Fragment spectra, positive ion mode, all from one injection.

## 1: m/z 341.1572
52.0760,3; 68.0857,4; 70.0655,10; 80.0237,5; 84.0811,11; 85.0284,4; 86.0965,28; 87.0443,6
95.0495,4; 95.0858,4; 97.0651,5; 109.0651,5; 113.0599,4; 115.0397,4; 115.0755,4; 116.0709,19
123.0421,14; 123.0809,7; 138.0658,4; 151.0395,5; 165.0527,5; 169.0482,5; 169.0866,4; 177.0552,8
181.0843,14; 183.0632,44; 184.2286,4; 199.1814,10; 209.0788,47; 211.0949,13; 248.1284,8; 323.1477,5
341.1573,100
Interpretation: Neutral losses: H2O to 323.1477. By mass alone: 169.0866 C9H13O3+, 138.0658 C6H8N3O+, 116.0709 C5H10NO2+, 115.0755 C6H11O2+, 115.0397 C5H7O3+, 113.0599 C6H9O2+, 109.0651 C7H9O+, 97.0651 C6H9O+, 95.0858 C7H11+, 95.0495 C6H7O+, 87.0443 C4H7O2+, 86.0965 C5H12N+, 85.0284 C4H5O2+, 84.0811 C5H10N+, 80.0237 C3H2N3+, 70.0655 C4H8N+. Possible markers: 86.0965 (leucine or isoleucine immonium), 84.0811 (lysine or pipecolate immonium), 70.0655 (proline immonium). Formula candidates: C13H21N6O5+ 0.44. Observed at 2.4 min.

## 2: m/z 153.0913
51.9405,6; 55.0548,6 (C4H7+ (loss of C5H6O2)); 67.0546,12 (C5H7+ (loss of C4H6O2)); 72.9374,32; 79.0545,10 (C6H7+ (loss of C3H6O2)); 81.0701,6 (C6H9+ (loss of C3H4O2)); 90.9477,13; 91.0543,8 (C7H7+ (loss of C2H6O2))
93.0700,51 (C7H9+ (loss of C2H4O2)); 95.0492,27 (C6H7O+ (loss of C3H6O)); 95.0856,31 (C7H11+ (loss of C2H2O2)); 97.0648,17 (C6H9O+ (loss of C3H4O)); 102.0221,13; 107.0011,7; 107.0857,33 (C8H11+ (loss of CH2O2)); 108.0446,14
109.0650,19 (C7H9O+ (loss of C2H4O)); 109.1014,20 (C8H13+ (loss of CO2)); 111.0442,5 (C6H7O2+ (loss of C3H6)); 111.0807,42 (C7H11O+ (loss of C2H2O)); 111.9686,8; 112.0066,6; 112.0758,8; 113.9639,100
123.0806,5; 125.0965,9 (C8H13O+ (loss of CO)); 126.0554,16; 130.0172,29; 131.9745,30; 135.0808,22 (C9H11O+ (loss of H2O)); 136.0397,9; 136.0763,6
137.0601,30 (C8H9O2+ (loss of CH4)); 137.0964,7; 149.9617,12; 153.0913,31 (precursor)
Interpretation: Ion formula C9H13O2+; adduct and structure open. Confidence 0.99. Observed at 2.3 min.

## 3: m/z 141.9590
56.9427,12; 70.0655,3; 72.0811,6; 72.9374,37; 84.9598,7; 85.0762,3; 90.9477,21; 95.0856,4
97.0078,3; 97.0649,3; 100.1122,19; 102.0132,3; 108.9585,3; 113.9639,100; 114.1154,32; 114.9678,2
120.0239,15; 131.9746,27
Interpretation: Likely inorganic or metal-containing ion. Confidence 0.80. Observed at 2.1 min.

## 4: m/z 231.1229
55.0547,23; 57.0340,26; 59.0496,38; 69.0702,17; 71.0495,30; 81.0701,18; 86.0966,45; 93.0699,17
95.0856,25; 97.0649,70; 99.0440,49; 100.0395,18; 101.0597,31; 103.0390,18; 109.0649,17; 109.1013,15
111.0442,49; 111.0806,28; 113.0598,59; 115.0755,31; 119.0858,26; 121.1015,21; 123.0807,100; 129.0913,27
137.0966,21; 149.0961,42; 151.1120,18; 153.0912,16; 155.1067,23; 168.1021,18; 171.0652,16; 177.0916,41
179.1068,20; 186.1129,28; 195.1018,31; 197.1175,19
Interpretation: Neutral losses: 2 H2O to 195.1018, 3 H2O to 177.0916, C6H10O5 to 69.0702. By mass alone: 151.1120 C10H15O+, 137.0966 C9H13O+, 129.0913 C7H13O2+, 115.0755 C6H11O2+, 113.0598 C6H9O2+, 111.0806 C7H11O+, 111.0442 C6H7O2+, 109.1013 C8H13+, 109.0649 C7H9O+, 103.0390 C4H7O3+, 97.0649 C6H9O+, 95.0856 C7H11+, 93.0699 C7H9+, 86.0966 C5H12N+, 81.0701 C6H9+, 71.0495 C4H7O+, 69.0702 C5H9+, 59.0496 C3H7O+, 57.0340 C3H5O+, 55.0547 C4H7+. Possible markers: 86.0966 (leucine or isoleucine immonium). Observed at 2.4 min.

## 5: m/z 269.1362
70.0654,3; 81.0701,3; 84.0810,3; 95.0492,2; 97.0649,3; 107.0856,3; 109.0650,5 (C7H9O+); 111.0807,3
113.0599,2; 123.0419,78 (C5H8NaO2+); 123.0807,6; 124.0453,4; 125.0600,4; 135.0808,3; 137.0965,2; 138.0656,4
149.0966,2; 151.0758,2; 153.0548,3; 155.0708,2; 163.0756,2; 165.0914,4 (C10H13O2+); 181.0838,100 (C8H14NaO3+ (loss of C4H8O2)); 182.0874,9
193.0865,3; 209.1171,2; 211.0964,5; 223.0941,2; 233.1183,2; 253.1071,2; 269.1364,35 (precursor)
Interpretation: Ion formula probably C12H22NaO5+. Confidence 0.67. Observed at 2.3 min.

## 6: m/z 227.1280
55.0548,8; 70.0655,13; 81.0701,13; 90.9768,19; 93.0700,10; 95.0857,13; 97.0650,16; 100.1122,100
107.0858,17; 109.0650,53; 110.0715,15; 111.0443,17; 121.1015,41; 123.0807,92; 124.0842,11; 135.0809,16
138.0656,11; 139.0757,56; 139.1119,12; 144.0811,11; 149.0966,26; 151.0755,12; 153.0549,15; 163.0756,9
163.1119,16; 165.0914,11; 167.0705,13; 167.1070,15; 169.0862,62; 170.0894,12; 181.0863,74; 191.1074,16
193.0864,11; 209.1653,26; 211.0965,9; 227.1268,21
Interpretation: Neutral losses: 2 H2O to 191.1074, C2H6O to 181.0863, C2H4O2 to 167.1070, CH2O2 + H2O to 163.1119. By mass alone: 163.1119 C11H15O+, 153.0549 C8H9O3+, 149.0966 C10H13O+, 144.0811 C10H10N+, 139.1119 C9H15O+, 135.0809 C9H11O+, 111.0443 C6H7O2+, 110.0715 C5H8N3+, 109.0650 C7H9O+, 107.0858 C8H11+, 97.0650 C6H9O+, 95.0857 C7H11+, 93.0700 C7H9+, 81.0701 C6H9+, 70.0655 C4H8N+, 55.0548 C4H7+. Possible markers: 110.0715 (histidine immonium). Observed at 2.1 min.

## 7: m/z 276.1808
55.0547,12 (C4H7+); 69.0703,12 (C5H9+); 95.0855,13 (C7H11+); 97.0649,81 (C6H9O+); 99.0442,12 (C5H7O2+); 101.0598,25 (C5H9O2+); 109.0649,18 (C7H9O+); 109.1013,12 (C8H13+)
111.0442,10 (C6H7O2+); 111.0806,27 (C7H11O+); 113.0600,14 (C6H9O2+); 115.0755,100 (C6H11O2+); 117.0547,17 (C5H9O3+); 121.1015,11; 123.0442,22 (C7H7O2+); 123.0806,71
125.0599,18 (C7H9O2+); 137.0964,24 (C9H13O+); 139.0757,89 (C8H11O2+); 141.0549,16 (C7H9O3+); 149.0964,15 (C10H13O+); 153.0911,22; 155.0705,18; 155.1068,57 (C9H15O2+)
163.0758,15 (C10H11O2+); 169.0862,17; 181.0859,15 (C10H13O3+ (loss of C3H13NO2)); 195.1021,13 (C11H15O3+ (loss of C2H11NO2)); 197.1176,8 (C11H17O3+ (loss of C2H9NO2)); 201.0762,19; 205.1227,11 (C13H17O2+ (loss of H9NO3)); 223.0965,11
223.1331,14 (C13H19O3+ (loss of 2 H2O + NH3)); 241.1071,48; 243.1227,9; 259.1176,34
Interpretation: C13H26NO5+; most likely C13H22O5 as [M+NH4]+. No structure assigned. Confidence 0.87. Observed at 2.4 min.

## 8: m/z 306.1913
55.0547,15 (C4H7+); 59.0496,18 (C3H7O+); 74.0967,15; 83.0493,32 (C5H7O+); 84.0809,12; 85.0648,15 (C5H9O+); 86.0965,14; 95.0493,15 (C6H7O+)
95.0855,11 (C7H11+); 97.0649,100 (C6H9O+); 99.0440,30 (C5H7O2+); 99.0805,11 (C6H11O+); 101.0599,46 (C5H9O2+); 103.0392,14 (C4H7O3+); 109.0650,38 (C7H9O+); 111.0442,12 (C6H7O2+)
111.0805,17 (C7H11O+); 113.0599,38 (C6H9O2+); 115.0756,61 (C6H11O2+); 120.0812,11; 121.1014,23; 123.0806,46; 125.0601,17 (C7H9O2+); 127.0756,25 (C7H11O2+)
131.0707,26 (C6H11O3+); 137.0967,12 (C9H13O+); 139.0760,13 (C8H11O2+); 143.0705,11 (C7H11O3+); 153.0913,13 (C9H13O2+); 165.0911,17 (C10H13O2+); 169.0863,19; 183.1022,13
187.0971,12 (C9H15O4+); 225.1120,15 (C12H17O4+ (loss of C2H11NO2)); 243.1229,17 (C12H19O5+ (loss of C2H9NO)); 271.1182,13
Interpretation: C14H28NO6+; most likely C14H24O6 as [M+NH4]+. No structure assigned. Confidence 0.78. Observed at 2.4 min.

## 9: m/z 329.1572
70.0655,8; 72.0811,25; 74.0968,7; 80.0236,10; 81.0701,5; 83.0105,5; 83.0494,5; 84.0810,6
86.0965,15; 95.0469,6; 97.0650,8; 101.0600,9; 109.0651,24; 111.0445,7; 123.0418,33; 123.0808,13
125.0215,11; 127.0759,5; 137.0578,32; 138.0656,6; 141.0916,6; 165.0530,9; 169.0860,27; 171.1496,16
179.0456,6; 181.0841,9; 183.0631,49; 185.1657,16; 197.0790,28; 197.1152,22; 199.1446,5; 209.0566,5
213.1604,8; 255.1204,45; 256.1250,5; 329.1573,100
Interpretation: Neutral losses: C5H8O4 to 197.1152. By mass alone: 171.1496 C9H19N2O+, 141.0916 C8H13O2+, 138.0656 C6H8N3O+, 127.0759 C7H11O2+, 111.0445 C6H7O2+, 109.0651 C7H9O+, 101.0600 C5H9O2+, 97.0650 C6H9O+, 86.0965 C5H12N+, 84.0810 C5H10N+, 83.0494 C5H7O+, 81.0701 C6H9+, 74.0968 C4H12N+, 72.0811 C4H10N+, 70.0655 C4H8N+. Possible markers: 86.0965 (leucine or isoleucine immonium), 70.0655 (proline immonium). Observed at 2.5 min.

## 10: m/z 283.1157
52.0076,4; 68.0433,4; 70.0655,5; 73.0287,7 (C3H5O2+); 81.0701,4 (C6H9+); 84.0810,6; 87.0441,5 (C4H7O2+); 88.8724,4
89.0598,14 (C4H9O2+); 91.8886,5; 95.0857,8 (C7H11+); 97.0649,11 (C6H9O+); 109.0650,7 (C7H9O+); 111.0444,7 (C6H7O2+); 115.0755,6 (C6H11O2+); 116.0709,6
123.0418,15 (C5H8NaO2+); 123.0808,18; 125.0214,11 (C4H6NaO3+); 125.0599,8 (C7H9O2+); 133.0864,13 (C6H13O3+); 141.8735,5; 167.0704,8 (C9H11O3+); 177.0551,6 (C10H9O3+)
177.0907,8 (C11H13O2+); 179.1072,6 (C11H15O2+); 181.0833,27 (C8H14NaO3+); 185.0813,5 (C9H13O4+ (loss of C3H7NaO2)); 205.0866,5 (C12H13O3+ (loss of H7NaO3)); 209.0789,64 (C9H14NaO4+ (loss of C3H6O2)); 210.0825,7; 211.0946,5 (C9H16NaO4+ (loss of C3H4O2))
239.1494,10; 265.1057,6 (C12H18NaO5+ (loss of H2O)); 283.1156,100 (precursor)
Interpretation: C12H20NaO6+; most likely C12H20O6 as [M+Na]+. No structure assigned. Confidence 0.89. Observed at 2.3 min.

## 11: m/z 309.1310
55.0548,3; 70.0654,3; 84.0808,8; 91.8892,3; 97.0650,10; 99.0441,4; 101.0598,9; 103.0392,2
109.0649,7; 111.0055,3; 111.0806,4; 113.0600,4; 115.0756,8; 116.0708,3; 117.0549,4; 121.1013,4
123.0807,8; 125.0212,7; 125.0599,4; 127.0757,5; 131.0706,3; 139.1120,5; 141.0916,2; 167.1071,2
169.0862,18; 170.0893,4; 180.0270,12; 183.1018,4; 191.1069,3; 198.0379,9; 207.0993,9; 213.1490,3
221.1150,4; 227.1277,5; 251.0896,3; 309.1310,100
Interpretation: By mass alone: 141.0916 C8H13O2+, 139.1120 C9H15O+, 131.0706 C6H11O3+, 127.0757 C7H11O2+, 125.0599 C7H9O2+, 117.0549 C5H9O3+, 116.0708 C5H10NO2+, 115.0756 C6H11O2+, 113.0600 C6H9O2+, 111.0806 C7H11O+, 109.0649 C7H9O+, 103.0392 C4H7O3+, 101.0598 C5H9O2+, 99.0441 C5H7O2+, 97.0650 C6H9O+, 84.0808 C5H10N+, 70.0654 C4H8N+, 55.0548 C4H7+. Possible markers: 84.0808 (lysine or pipecolate immonium), 70.0654 (proline immonium). Observed at 2.2 min.

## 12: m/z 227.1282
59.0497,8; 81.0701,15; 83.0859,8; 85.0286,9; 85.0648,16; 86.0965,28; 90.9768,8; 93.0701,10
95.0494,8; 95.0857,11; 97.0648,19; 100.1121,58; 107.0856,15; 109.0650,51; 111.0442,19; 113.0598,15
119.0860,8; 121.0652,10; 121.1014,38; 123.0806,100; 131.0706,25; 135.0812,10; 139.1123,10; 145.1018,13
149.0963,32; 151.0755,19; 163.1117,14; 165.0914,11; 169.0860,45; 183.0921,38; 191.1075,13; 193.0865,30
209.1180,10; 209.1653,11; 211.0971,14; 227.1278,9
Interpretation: Neutral losses: 2 H2O to 191.1075, CH2O2 + H2O to 163.1117, C5H8O4 to 95.0857, C6H10O4 to 81.0701. By mass alone: 149.0963 C10H13O+, 139.1123 C9H15O+, 135.0812 C9H11O+, 131.0706 C6H11O3+, 121.0652 C8H9O+, 119.0860 C9H11+, 113.0598 C6H9O2+, 111.0442 C6H7O2+, 109.0650 C7H9O+, 107.0856 C8H11+, 97.0648 C6H9O+, 95.0857 C7H11+, 95.0494 C6H7O+, 93.0701 C7H9+, 86.0965 C5H12N+, 85.0648 C5H9O+, 85.0286 C4H5O2+, 83.0859 C6H11+, 81.0701 C6H9+, 59.0497 C3H7O+. Possible markers: 86.0965 (leucine or isoleucine immonium). Observed at 2.3 min.

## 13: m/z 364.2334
59.0497,12 (C3H7O+); 70.0292,7; 70.0656,19; 74.0968,11; 81.0701,12 (C6H9+); 83.0493,8 (C5H7O+); 84.0445,9; 84.0810,28
86.0966,46; 91.8891,9; 97.0650,28 (C6H9O+); 101.0599,100 (C5H9O2+); 102.0549,9; 102.0631,10; 109.0650,57 (C7H9O+); 111.0443,14 (C6H7O2+)
115.0757,25 (C6H11O2+); 116.0709,14; 118.9024,7; 120.0811,27; 123.0805,42; 125.0602,20 (C7H9O2+); 127.0758,15 (C7H11O2+); 130.0865,8
137.0965,10 (C9H13O+); 138.0554,10; 139.0759,22 (C8H11O2+); 141.0916,7 (C8H13O2+); 150.0587,10; 169.0862,44 (C9H13O3+); 187.1445,50; 214.9538,7
215.1392,10; 233.1667,7; 339.0233,7; 364.2327,54 (precursor)
Interpretation: Ion formula C17H34NO7+; adduct and structure open. A better scan would help confirm this. Confidence 0.96. Observed at 2.2 min.

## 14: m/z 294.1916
57.0340,28 (C3H5O+); 59.0496,20 (C3H7O+); 61.0006,17; 70.0654,42; 71.0495,24 (C4H7O+); 81.0700,20 (C6H9+); 83.0493,56 (C5H7O+); 84.0809,31
85.0287,21 (C4H5O2+); 85.0650,30 (C5H9O+); 86.0965,36; 91.8883,24; 93.0701,18 (C7H9+); 95.0491,20 (C6H7O+); 97.0649,100 (C6H9O+); 99.0443,53 (C5H7O2+)
101.0598,76 (C5H9O2+); 109.0652,38 (C7H9O+); 111.0444,41 (C6H7O2+); 111.0808,38 (C7H11O+); 111.9356,17; 113.0600,70 (C6H9O2+); 115.0757,82 (C6H11O2+); 116.0708,22
123.0809,64; 136.0761,38; 136.8382,22; 142.9385,17; 195.1385,23 (C12H19O2+ (loss of CH9NO4)); 207.1000,27; 221.2227,21; 263.9168,18
277.1059,19
Interpretation: Ion formula probably C13H28NO6+. Confidence 0.59. Observed at 2.2 min.

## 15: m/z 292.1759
55.0548,14 (C4H7+); 57.0340,12 (C3H5O+); 84.0809,14; 85.0285,27 (C4H5O2+); 93.0701,24 (C7H9+); 95.0856,32 (C7H11+); 97.0649,91 (C6H9O+); 99.0442,100 (C5H7O2+)
101.0598,34 (C5H9O2+); 103.0392,13 (C4H7O3+); 109.0650,26 (C7H9O+); 111.0443,19 (C6H7O2+); 111.0806,66 (C7H11O+); 113.0600,32 (C6H9O2+); 115.0756,62 (C6H11O2+); 123.0808,37
125.0599,11 (C7H9O2+); 127.0757,16 (C7H11O2+); 129.0548,13 (C6H9O3+); 131.0707,42 (C6H11O3+); 135.0807,11 (C9H11O+); 137.0965,15 (C9H13O+); 139.0758,22 (C8H11O2+); 151.1121,18 (C10H15O+)
153.0915,24 (C9H13O2+); 169.0861,58; 171.1019,12 (C9H15O3+); 175.1120,19 (C12H15O+); 183.1019,11 (C10H15O3+); 193.1227,41 (C12H17O2+ (loss of CH9NO4)); 211.1332,65 (C12H19O3+ (loss of CH7NO3)); 221.1177,16 (C13H17O3+ (loss of H9NO3))
229.1440,12 (C12H21O4+ (loss of CH5NO2)); 239.1281,30 (C13H19O4+ (loss of 2 H2O + NH3)); 257.1028,11; 257.1385,22 (C13H21O5+ (loss of H2O + NH3))
Interpretation: Ion formula probably C13H26NO6+. Confidence 0.58. Observed at 2.3 min.

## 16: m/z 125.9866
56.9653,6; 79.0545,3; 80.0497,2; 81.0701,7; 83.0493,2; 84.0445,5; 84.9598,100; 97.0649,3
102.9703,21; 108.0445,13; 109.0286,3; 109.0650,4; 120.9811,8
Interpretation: Likely calcium adduct ion: CaC3H4NO2+. Confidence 0.65. Observed at 2.3 min.

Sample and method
Species: Mus musculus
Acquired on: Q Exactive
Preparation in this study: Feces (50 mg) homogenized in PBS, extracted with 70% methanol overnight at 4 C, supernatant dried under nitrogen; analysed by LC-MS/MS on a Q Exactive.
Material: feces
Treatment: mono-colonized with Bacteroides uniformis
Title: Mono-Colonized GF Reporter Mice
